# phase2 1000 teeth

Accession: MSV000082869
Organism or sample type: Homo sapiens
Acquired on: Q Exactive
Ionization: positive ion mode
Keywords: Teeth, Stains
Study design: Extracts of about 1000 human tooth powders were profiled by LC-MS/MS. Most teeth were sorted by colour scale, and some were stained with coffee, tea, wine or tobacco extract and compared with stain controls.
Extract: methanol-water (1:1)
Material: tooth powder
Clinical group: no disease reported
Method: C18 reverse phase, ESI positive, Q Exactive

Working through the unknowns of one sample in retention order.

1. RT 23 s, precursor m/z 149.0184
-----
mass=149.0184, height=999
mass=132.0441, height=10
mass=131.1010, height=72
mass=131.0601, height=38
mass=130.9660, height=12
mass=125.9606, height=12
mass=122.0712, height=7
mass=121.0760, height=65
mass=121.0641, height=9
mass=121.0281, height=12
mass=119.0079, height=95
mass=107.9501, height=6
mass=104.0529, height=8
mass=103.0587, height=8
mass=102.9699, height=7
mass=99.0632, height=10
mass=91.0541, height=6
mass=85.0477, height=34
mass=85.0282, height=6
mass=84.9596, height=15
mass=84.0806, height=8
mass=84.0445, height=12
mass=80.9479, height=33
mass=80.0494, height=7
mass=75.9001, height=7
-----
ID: Losses from the precursor: CH2O to 119.0079.

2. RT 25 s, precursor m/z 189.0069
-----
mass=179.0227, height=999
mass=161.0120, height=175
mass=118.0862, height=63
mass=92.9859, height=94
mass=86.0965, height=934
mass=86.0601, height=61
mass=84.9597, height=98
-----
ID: Losses from the precursor: CO to 161.0120.

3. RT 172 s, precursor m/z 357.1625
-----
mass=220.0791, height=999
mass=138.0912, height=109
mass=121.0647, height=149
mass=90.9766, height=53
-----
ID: Ion formula probably C20H25N2O2S+.
Annotated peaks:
220.0791 C12H14NOS+ loss of C8H11NO
138.0912 C8H12NO+
121.0647 C8H9O+

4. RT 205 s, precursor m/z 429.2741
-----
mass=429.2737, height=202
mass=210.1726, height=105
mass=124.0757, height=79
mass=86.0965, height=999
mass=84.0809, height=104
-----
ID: Ion formula probably C25H37N2O4+.
Annotated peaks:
429.2737 C25H37N2O4+ (precursor)
124.0757 C7H10NO+
86.0965 C5H12N+
84.0809 C5H10N+

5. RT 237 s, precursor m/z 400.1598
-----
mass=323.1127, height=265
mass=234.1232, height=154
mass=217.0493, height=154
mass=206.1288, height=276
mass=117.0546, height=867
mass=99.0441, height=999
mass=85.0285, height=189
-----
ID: Low-mass fragments fit 117.0546 C5H9O3+, 99.0441 C5H7O2+, 85.0285 C4H5O2+.

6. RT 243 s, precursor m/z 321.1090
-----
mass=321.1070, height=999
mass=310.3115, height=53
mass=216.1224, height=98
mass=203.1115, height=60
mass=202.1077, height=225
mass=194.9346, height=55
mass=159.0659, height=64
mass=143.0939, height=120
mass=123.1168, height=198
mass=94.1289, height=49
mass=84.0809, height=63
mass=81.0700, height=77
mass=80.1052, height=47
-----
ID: Low-mass fragments fit 123.1168 C9H15+, 84.0809 C5H10N+, 81.0700 C6H9+.

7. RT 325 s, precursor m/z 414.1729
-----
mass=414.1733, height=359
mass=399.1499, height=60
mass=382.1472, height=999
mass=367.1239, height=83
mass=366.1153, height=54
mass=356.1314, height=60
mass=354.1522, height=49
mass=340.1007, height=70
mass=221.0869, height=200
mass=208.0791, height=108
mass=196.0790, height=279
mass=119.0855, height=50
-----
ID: Ion formula probably C23H28NO4S+.
Annotated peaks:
414.1733 C23H28NO4S+ (precursor)
382.1472 C22H24NO3S+ loss of CH4O
366.1153 C21H20NO3S+ loss of C2H8O
356.1314 C20H22NO3S+ loss of C3H6O
354.1522 C21H24NO2S+ loss of C2H4O2
340.1007 C19H18NO3S+ loss of C4H10O
221.0869 C12H15NOS+•
208.0791 C11H14NOS+
196.0790 C10H14NOS+
119.0855 C9H11+

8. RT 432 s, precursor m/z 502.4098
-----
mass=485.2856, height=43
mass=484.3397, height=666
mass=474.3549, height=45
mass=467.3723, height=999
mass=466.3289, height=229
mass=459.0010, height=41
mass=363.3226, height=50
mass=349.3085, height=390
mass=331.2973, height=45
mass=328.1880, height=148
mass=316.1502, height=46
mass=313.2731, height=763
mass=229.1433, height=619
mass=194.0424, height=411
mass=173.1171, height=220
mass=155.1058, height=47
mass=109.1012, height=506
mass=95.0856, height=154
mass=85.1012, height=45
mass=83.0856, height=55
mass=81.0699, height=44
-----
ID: Ion formula probably C28H56NO6+.
Annotated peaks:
467.3723 C28H51O5+ loss of H2O + NH3
313.2731 C19H37O3+ loss of C9H19NO3
229.1433 C12H21O4+
173.1171 C9H17O3+
155.1058 C9H15O2+
109.1012 C8H13+
95.0856 C7H11+
85.1012 C6H13+
83.0856 C6H11+
81.0699 C6H9+

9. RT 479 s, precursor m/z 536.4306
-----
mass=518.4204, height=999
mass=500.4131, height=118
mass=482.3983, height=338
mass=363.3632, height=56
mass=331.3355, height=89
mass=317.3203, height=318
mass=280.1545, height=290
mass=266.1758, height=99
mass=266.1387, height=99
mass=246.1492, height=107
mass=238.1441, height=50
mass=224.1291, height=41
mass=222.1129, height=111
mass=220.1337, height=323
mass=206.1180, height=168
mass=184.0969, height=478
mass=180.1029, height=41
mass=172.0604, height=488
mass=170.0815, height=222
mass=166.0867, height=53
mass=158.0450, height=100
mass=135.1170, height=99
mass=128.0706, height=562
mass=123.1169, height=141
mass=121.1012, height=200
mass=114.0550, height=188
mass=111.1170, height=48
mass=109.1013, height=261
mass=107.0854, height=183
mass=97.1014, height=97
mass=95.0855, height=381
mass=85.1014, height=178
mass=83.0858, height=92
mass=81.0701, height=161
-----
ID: C32H58NO5+; most likely C32H57NO5 as [M+H]+. No structure assigned.
Annotated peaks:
518.4204 C32H56NO4+ loss of H2O
482.3983 C32H52NO2+ loss of 3 H2O
363.3632 C25H47O+ loss of C7H11NO4
331.3355 C24H43+
317.3203 C23H41+
280.1545 C15H22NO4+
266.1758 C15H24NO3+
266.1387 C14H20NO4+
246.1492 C15H20NO2+
238.1441 C13H20NO3+
224.1291 C12H18NO3+
222.1129 C12H16NO3+
220.1337 C13H18NO2+
206.1180 C12H16NO2+
184.0969 C9H14NO3+
172.0604 C7H10NO4+
170.0815 C8H12NO3+
166.0867 C9H12NO2+
158.0450 C6H8NO4+
135.1170 C10H15+
128.0706 C6H10NO2+
123.1169 C9H15+
121.1012 C9H13+
114.0550 C5H8NO2+
111.1170 C8H15+
109.1013 C8H13+
107.0854 C8H11+
97.1014 C7H13+
95.0855 C7H11+
85.1014 C6H13+
83.0858 C6H11+
81.0701 C6H9+

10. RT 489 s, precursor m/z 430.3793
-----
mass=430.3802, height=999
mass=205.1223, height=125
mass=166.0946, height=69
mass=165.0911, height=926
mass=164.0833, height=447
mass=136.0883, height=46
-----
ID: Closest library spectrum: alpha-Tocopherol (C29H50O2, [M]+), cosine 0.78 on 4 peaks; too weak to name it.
